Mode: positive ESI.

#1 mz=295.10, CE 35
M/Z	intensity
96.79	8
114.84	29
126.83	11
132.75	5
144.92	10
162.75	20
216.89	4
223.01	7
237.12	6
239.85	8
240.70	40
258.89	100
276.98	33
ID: Tentative composition C11H19O9+. The call may need more than this one scan. RT 1490 s.

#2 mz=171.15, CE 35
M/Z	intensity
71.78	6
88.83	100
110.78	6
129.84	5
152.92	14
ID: Tentative composition C9H19N2O+. The call may need more than this one scan. RT 1492 s.

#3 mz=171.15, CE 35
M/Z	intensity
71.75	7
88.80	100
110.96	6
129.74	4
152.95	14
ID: Tentative composition C9H19N2O+. The call may need more than this one scan. RT 1496 s.

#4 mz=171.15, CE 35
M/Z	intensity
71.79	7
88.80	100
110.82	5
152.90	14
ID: Tentative composition C9H19N2O+. The call may need more than this one scan. RT 1497 s.

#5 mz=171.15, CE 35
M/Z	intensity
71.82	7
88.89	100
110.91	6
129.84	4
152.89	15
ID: Tentative composition C9H19N2O+. The call may need more than this one scan. RT 1499 s.

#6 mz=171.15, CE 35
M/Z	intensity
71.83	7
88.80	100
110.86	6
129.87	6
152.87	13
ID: Tentative composition C9H19N2O+. The call may need more than this one scan. RT 1502 s.

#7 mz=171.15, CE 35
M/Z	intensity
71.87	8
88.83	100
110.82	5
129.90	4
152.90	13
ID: Tentative composition C9H19N2O+. The call may need more than this one scan. RT 1503 s.

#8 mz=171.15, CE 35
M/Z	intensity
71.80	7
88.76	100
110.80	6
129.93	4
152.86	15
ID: Tentative composition C9H19N2O+. The call may need more than this one scan. RT 1505 s.

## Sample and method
Source given for the study: Solanum lycopersicum
Instrument: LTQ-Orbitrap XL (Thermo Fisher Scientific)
Sample: dev stage: stage 1 fruit; isolate: KTP001; organism: Solanum lycopersicum; tissue: fruit
Data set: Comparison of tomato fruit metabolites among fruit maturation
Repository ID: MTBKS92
